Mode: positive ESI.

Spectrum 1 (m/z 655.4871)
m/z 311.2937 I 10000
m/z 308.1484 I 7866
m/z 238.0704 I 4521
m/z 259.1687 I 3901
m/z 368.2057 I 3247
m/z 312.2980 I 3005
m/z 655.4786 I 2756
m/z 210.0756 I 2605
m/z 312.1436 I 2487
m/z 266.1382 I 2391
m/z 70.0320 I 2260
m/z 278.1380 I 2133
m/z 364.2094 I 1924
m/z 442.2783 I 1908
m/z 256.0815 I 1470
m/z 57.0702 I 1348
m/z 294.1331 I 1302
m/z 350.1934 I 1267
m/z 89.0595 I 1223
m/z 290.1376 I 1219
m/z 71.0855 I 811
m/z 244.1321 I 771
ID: Best ion formula, uncertain: C39H68NaO6+. Another ion of the same compound would help confirm this. Some main peaks are unassigned, so the spectrum may be mixed. Retention 541 s.

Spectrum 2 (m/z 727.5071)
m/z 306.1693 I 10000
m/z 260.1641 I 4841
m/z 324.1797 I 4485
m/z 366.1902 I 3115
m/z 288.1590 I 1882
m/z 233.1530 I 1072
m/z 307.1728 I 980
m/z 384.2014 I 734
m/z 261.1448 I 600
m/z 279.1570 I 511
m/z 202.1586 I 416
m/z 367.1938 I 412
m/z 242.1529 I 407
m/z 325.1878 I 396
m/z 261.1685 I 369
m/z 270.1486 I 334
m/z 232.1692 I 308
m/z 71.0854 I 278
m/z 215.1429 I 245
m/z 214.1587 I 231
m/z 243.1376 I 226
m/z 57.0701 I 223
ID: Ranked ion formulas (unconfirmed): C37H72N2NaO10+, score 0.09. Retention 546 s.

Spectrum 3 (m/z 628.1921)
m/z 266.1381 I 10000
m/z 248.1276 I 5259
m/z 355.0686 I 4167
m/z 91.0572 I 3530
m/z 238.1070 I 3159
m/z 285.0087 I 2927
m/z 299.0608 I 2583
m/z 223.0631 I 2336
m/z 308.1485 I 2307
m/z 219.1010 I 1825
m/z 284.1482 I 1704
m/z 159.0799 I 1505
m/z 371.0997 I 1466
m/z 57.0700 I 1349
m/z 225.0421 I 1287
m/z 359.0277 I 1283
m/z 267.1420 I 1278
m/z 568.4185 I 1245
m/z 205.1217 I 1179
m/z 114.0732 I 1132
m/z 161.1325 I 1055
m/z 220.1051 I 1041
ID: Likely siloxane background ion. A better scan would help confirm this. Retention 545 s.

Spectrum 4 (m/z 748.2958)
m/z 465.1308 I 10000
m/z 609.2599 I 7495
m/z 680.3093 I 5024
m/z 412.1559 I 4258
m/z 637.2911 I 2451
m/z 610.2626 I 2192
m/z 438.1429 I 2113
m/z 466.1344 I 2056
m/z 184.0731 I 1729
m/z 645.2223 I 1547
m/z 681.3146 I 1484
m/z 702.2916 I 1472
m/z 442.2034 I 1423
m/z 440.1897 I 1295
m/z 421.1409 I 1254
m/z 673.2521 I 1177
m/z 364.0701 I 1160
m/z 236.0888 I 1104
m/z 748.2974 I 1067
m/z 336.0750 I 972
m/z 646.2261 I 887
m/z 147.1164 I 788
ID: Neutral losses: CH2O2 to 702.2916. By mass alone: 147.1164 C11H15+. Ranked ion formulas (unconfirmed): C37H50NO13S+, score 0.12. Retention 513 s.

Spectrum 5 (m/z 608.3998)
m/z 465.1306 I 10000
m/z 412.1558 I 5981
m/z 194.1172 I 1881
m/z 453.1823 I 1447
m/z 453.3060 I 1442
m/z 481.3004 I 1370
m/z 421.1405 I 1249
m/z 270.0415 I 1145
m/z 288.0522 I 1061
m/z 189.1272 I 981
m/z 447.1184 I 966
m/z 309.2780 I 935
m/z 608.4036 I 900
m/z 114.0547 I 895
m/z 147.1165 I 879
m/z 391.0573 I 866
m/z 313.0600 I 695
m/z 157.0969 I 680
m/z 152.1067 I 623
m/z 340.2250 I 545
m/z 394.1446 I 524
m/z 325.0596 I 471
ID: Ion C31H54N5O7+, likely [M+H]+ of C31H53N5O7; structure open. Some main peaks are unassigned, so the spectrum may be mixed. Retention 512 s.

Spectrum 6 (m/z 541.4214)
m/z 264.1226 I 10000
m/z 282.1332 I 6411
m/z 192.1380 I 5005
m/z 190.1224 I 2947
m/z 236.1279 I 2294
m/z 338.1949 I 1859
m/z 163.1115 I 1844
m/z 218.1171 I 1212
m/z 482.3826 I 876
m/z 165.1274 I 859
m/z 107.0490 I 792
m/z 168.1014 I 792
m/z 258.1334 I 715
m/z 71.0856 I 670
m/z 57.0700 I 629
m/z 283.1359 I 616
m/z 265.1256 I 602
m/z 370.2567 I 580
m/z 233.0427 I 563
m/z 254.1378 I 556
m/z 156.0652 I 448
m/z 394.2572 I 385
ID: By mass alone: 165.1274 C11H17O+, 163.1115 C11H15O+, 107.0490 C7H7O+, 71.0856 C5H11+, 57.0700 C4H9+. Ranked ion formulas (unconfirmed): C30H57N2O6+, score 0.15. Retention 540 s.

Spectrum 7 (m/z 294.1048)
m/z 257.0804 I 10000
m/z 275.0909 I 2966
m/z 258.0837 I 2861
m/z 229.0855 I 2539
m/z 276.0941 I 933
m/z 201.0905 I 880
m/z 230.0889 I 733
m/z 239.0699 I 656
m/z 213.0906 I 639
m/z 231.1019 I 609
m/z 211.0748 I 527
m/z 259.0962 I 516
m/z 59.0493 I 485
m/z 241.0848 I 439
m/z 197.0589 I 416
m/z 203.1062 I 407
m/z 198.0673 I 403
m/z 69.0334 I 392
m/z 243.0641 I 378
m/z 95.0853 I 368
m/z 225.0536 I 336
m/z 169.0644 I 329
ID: Tentatively Altenuene, COc1cc(O)c2c(c1)C1=CC(O)C(O)CC1(C)OC2=O or a related isomer (C15H16O6, [M+H]+). The selected precursor is its M+1 isotope peak. Retention 532 s.

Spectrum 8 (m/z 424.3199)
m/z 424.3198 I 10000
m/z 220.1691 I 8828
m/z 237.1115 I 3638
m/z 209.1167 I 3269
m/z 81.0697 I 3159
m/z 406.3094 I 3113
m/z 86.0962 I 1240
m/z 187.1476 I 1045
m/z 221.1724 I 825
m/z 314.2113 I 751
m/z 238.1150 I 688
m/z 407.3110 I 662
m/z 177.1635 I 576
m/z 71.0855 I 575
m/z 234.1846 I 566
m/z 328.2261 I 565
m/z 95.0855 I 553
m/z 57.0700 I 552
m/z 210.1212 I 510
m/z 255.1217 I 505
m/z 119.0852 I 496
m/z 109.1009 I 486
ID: Ion C28H42NO2+, likely [M+H]+ of C28H41NO2; structure open. Retention 510 s.
Ranked candidates for C28H41NO2 [M+H]+: CC1=CC2C3C(C=CC4C(C)CC(C)CC43C)C(=O)C23C(=O)NC(CC(C)C)C3C1C (in silico): 0.16; other: 0.84
Peak assignments: 424.3198: precursor; 406.3094: C28H40NO+ (loss of H2O); 328.2261: C21H30NO2+ (loss of C7H12); 314.2113: C20H28NO2+ (loss of C8H14); 234.1846: C15H24NO+ (loss of C13H18O); 220.1691: C14H22NO+; 187.1476: C14H19+; 177.1635: C13H21+; 119.0852: C9H11+; 109.1009: C8H13+; 95.0855: C7H11+; 86.0962: C5H12N+; 81.0697: C6H9+; 71.0855: C5H11+; 57.0700: C4H9+

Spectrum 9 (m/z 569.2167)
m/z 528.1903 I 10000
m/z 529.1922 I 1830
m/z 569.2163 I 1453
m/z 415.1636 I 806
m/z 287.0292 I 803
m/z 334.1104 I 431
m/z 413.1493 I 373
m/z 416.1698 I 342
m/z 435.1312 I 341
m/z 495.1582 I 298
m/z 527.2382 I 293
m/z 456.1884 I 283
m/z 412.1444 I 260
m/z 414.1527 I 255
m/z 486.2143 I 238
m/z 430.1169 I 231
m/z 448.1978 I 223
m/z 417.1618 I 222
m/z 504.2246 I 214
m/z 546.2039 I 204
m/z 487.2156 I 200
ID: Best ion formula, uncertain: C31H27FN8NaO+. Another ion of the same compound would help confirm this. Retention 516 s.
Peak assignments: 569.2163: precursor; 528.1903: C29H24FN7NaO+ (loss of C2H3N); 334.1104: C18H13FN5O+

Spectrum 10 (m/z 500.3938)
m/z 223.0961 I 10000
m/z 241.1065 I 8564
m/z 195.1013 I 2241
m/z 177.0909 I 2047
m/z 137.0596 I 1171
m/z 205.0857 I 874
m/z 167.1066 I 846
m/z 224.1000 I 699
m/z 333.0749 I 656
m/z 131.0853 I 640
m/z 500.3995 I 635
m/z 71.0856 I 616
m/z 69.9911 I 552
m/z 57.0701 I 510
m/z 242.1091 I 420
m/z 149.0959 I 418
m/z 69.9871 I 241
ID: Ranked ion formulas (unconfirmed): C28H54NO6+, score 0.79. Assuming C28H54NO6+: assigned ions: 241.1065 C12H17O5+, 223.0961 C12H15O4+, 205.0857 C12H13O3+, 195.1013 C11H15O3+, 177.0909 C11H13O2+, 167.1066 C10H15O2+, 149.0959 C10H13O+, 137.0596 C8H9O2+, 131.0853 C10H11+, 71.0856 C5H11+, 57.0701 C4H9+. Retention 542 s.

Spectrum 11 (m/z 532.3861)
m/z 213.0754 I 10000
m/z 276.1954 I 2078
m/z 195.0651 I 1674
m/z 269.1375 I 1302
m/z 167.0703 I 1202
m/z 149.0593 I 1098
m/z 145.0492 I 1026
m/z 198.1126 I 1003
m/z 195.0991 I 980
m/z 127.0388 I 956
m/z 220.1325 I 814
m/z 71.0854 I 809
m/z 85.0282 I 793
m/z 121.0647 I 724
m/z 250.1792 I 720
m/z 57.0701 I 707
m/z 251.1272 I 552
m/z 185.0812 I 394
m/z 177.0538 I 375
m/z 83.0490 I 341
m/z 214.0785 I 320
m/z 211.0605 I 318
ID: By mass alone: 167.0703 C9H11O3+, 145.0492 C6H9O4+, 127.0388 C6H7O3+, 121.0647 C8H9O+, 85.0282 C4H5O2+, 71.0854 C5H11+, 57.0701 C4H9+. Retention 528 s.

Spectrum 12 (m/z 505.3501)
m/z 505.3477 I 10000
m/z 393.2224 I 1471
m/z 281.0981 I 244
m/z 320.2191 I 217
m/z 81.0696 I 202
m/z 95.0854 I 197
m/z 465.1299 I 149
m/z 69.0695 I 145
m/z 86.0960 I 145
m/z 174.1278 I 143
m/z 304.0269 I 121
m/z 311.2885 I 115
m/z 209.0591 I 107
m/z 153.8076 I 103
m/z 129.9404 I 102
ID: By mass alone: 174.1278 C12H16N+, 95.0854 C7H11+, 86.0960 C5H12N+, 81.0696 C6H9+, 69.0695 C5H9+. Retention 542 s.

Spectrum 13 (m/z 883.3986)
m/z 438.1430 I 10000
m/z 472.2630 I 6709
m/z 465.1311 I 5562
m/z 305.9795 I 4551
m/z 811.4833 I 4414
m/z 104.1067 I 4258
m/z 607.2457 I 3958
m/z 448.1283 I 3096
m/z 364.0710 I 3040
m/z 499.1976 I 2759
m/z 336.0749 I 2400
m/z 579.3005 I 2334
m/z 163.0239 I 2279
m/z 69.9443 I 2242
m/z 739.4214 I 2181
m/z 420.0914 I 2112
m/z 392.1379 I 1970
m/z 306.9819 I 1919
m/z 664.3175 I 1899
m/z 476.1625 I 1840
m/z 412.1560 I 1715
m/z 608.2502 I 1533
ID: By mass alone: 104.1067 C5H14NO+. Retention 534 s.

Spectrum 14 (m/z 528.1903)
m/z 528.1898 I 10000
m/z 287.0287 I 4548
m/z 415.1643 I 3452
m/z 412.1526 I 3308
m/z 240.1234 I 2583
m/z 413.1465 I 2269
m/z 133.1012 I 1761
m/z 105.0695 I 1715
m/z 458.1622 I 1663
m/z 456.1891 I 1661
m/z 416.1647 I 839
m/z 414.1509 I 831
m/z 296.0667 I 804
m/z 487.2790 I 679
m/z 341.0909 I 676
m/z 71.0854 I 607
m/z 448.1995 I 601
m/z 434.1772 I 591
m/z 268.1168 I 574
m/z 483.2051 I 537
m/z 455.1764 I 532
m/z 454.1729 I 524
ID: Likely Adavivint, CC(C)CC(=O)Nc1cncc(-c2ccc3[nH]nc(-c4nc5c(-c6cccc(F)c6)cncc5[nH]4)c3c2)c1 or a close isomer (C29H24FN7O, [M+Na]+). A better scan would help confirm this. Retention 509 s.
Peak assignments: 528.1898: precursor; 454.1729: C26H21N7Na+ (loss of C3H3FO); 448.1995: C27H24N6O+•; 434.1772: C27H21FN5+ (loss of C2H3N2NaO); 413.1465: C24H18N6Na+ (loss of C5H6FNO); 341.0909: C17H11FN6Na+ (loss of C12H13NO); 268.1168: C12H15N5NaO+; 105.0695: C8H9+; 71.0854: C5H11+

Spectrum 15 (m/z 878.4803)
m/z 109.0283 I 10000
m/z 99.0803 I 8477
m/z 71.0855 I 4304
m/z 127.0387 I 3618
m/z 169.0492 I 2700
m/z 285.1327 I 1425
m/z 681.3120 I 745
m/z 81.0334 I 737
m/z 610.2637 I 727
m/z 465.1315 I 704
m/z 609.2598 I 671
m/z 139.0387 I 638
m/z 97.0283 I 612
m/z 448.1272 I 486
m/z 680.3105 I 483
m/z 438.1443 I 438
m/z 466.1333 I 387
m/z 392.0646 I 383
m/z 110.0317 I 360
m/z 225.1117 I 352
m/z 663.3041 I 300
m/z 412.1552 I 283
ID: By mass alone: 169.0492 C8H9O4+, 139.0387 C7H7O3+, 127.0387 C6H7O3+, 109.0283 C6H5O2+, 99.0803 C6H11O+, 97.0283 C5H5O2+, 81.0334 C5H5O+, 71.0855 C5H11+. Retention 518 s.

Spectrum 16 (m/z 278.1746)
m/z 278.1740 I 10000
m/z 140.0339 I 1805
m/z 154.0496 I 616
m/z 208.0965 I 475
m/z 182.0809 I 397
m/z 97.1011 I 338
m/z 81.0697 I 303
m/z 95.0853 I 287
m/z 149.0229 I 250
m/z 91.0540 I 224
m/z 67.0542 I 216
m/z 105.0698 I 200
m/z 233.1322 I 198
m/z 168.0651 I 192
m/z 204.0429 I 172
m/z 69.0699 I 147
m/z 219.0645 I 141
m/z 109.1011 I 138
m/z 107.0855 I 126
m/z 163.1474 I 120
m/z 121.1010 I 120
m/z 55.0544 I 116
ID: Ion C16H24NO3+, likely [M+H]+ of C16H23NO3; structure open. Retention 509 s.
Ranked candidates for C16H23NO3 [M+H]+: Cordypyridone B, C=CC1(C)CC(C)CC(C)C1c1c(O)ccn(O)c1=O: 0.33; CC1CC(C)C2c3c(ccn(O)c3=O)OC(C)C2(C)C1: 0.16; C=CCC1CC(C)CC(C)C1c1c(O)ccn(O)c1=O: 0.12; Hypocrellutin A, CC1CC(C)C2c3c(ccn(O)c3=O)OC(C)(C1)C2C: 0.10; other: 0.29
Peak assignments: 278.1740: precursor; 208.0965: C11H14NO3+ (loss of C5H10); 182.0809: C9H12NO3+ (loss of C7H12); 168.0651: C8H10NO3+ (loss of C8H14); 163.1474: C12H19+ (loss of C4H5NO3); 154.0496: C7H8NO3+ (loss of C9H16); 149.0229: C8H5O3+ (loss of C8H19N); 140.0339: C6H6NO3+ (loss of C10H18); 121.1010: C9H13+ (loss of C7H11NO3); 109.1011: C8H13+ (loss of C8H11NO3); 107.0855: C8H11+ (loss of C8H13NO3); 105.0698: C8H9+ (loss of C8H15NO3); 97.1011: C7H13+ (loss of C9H11NO3); 95.0853: C7H11+ (loss of C9H13NO3); 91.0540: C7H7+ (loss of C9H17NO3); 81.0697: C6H9+ (loss of C10H15NO3); 69.0699: C5H9+; 67.0542: C5H7+; 55.0544: C4H7+

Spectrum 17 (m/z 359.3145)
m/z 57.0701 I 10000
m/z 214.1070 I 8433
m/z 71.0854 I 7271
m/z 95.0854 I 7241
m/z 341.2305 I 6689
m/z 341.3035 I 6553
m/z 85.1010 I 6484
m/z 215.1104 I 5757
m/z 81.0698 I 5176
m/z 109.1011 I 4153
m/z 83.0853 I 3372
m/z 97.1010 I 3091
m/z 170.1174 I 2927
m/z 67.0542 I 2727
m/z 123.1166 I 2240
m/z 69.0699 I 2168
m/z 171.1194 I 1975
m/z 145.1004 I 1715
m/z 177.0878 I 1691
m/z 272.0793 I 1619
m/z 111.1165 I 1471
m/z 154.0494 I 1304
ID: The ion is C21H43O4+. Likely class: Glycerolipids. Retention 513 s.
Peak assignments: 341.3035: C21H41O3+ (loss of H2O); 145.1004: C11H13+; 123.1166: C9H15+; 111.1165: C8H15+; 109.1011: C8H13+; 97.1010: C7H13+; 95.0854: C7H11+; 85.1010: C6H13+; 83.0853: C6H11+; 81.0698: C6H9+; 71.0854: C5H11+; 69.0699: C5H9+; 67.0542: C5H7+; 57.0701: C4H9+

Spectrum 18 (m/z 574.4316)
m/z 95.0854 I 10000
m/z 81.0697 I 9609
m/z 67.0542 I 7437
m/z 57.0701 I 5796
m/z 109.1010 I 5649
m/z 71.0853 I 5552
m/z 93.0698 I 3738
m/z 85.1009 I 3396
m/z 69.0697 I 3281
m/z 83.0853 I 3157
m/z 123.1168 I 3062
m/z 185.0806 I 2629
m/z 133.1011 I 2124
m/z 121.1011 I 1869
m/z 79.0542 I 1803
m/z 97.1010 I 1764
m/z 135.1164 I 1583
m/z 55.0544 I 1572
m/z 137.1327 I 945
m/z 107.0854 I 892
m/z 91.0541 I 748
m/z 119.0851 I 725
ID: Best ion formula, uncertain: C31H60NO8+. This spectrum alone may not be enough to confirm it. Retention 534 s.
Peak assignments: 185.0806: C9H13O4+; 137.1327: C10H17+; 135.1164: C10H15+; 133.1011: C10H13+; 123.1168: C9H15+; 121.1011: C9H13+; 119.0851: C9H11+; 109.1010: C8H13+; 107.0854: C8H11+; 97.1010: C7H13+; 95.0854: C7H11+; 93.0698: C7H9+; 91.0541: C7H7+; 85.1009: C6H13+; 83.0853: C6H11+; 81.0697: C6H9+; 79.0542: C6H7+; 71.0853: C5H11+; 69.0697: C5H9+; 67.0542: C5H7+; 57.0701: C4H9+; 55.0544: C4H7+

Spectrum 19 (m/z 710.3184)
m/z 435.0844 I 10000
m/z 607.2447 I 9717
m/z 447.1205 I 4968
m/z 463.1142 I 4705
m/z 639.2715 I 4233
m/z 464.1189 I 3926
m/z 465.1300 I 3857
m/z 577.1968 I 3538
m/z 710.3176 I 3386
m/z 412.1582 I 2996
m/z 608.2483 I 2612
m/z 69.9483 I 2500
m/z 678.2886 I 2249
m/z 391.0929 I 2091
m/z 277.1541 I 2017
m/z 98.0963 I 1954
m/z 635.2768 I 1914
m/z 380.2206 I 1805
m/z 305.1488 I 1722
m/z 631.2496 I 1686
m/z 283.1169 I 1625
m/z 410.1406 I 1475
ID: By mass alone: 98.0963 C6H12N+. Retention 516 s.

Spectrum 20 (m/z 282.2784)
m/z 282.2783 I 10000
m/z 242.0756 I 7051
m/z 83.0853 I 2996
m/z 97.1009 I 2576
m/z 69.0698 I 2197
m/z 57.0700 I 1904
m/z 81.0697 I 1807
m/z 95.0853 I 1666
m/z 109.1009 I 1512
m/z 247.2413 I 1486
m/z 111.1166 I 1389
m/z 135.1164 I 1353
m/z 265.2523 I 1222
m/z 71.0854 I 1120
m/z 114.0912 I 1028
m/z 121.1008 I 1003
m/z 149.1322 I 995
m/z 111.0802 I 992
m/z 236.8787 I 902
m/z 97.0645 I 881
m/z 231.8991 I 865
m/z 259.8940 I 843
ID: The ion is C18H36NO+. Retention 544 s.
Peak assignments: 282.2783: precursor; 265.2523: C18H33O+ (loss of NH3); 247.2413: C18H31+ (loss of H2O + NH3); 149.1322: C11H17+ (loss of C7H19NO); 135.1164: C10H15+ (loss of C8H21NO); 121.1008: C9H13+ (loss of C9H23NO); 114.0912: C6H12NO+ (loss of C12H24); 111.1166: C8H15+ (loss of C10H21NO); 111.0802: C7H11O+ (loss of C11H25N); 109.1009: C8H13+ (loss of C10H23NO); 97.1009: C7H13+ (loss of C11H23NO); 97.0645: C6H9O+ (loss of C12H27N); 95.0853: C7H11+ (loss of C11H25NO); 83.0853: C6H11+ (loss of C12H25NO); 81.0697: C6H9+; 71.0854: C5H11+; 69.0698: C5H9+; 57.0700: C4H9+

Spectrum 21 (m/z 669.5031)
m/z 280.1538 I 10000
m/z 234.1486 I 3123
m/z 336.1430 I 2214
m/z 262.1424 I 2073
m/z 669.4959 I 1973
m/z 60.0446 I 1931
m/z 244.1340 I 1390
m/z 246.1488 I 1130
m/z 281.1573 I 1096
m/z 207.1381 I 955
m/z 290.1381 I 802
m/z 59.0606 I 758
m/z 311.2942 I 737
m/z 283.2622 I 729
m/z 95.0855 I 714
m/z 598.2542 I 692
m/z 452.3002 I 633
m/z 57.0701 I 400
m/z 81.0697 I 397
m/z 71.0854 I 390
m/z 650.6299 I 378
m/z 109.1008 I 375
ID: By mass alone: 95.0855 C7H11+, 60.0446 C2H6NO+, 59.0606 C2H7N2+. Ranked ion formulas (unconfirmed): C37H69N2O8+, score 0.50. Retention 546 s.

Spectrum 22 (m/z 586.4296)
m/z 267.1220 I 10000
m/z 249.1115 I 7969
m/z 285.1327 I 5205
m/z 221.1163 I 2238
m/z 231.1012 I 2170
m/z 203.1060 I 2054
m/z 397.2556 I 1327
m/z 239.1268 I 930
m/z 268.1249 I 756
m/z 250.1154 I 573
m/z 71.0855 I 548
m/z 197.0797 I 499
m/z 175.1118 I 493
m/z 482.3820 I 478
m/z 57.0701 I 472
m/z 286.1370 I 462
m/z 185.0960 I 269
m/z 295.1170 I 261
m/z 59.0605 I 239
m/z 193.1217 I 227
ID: Best ion formula, uncertain: C32H60NO8+. Retention 542 s.
Peak assignments: 482.3820: C28H52NO5+ (loss of C4H8O3); 285.1327: C14H21O6+; 267.1220: C14H19O5+; 249.1115: C14H17O4+; 239.1268: C13H19O4+; 231.1012: C14H15O3+; 221.1163: C13H17O3+; 203.1060: C13H15O2+; 197.0797: C10H13O4+; 175.1118: C12H15O+; 71.0855: C5H11+; 57.0701: C4H9+

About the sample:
Mass spectrometer: Q Exactive
Method: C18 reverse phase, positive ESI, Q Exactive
Run type: standard
Material: altertoxin II
Extract: ethyl acetate
Dataset: Chemical and Genetic Fungal Diversity
Tags: LCMS, ALTERNARIA
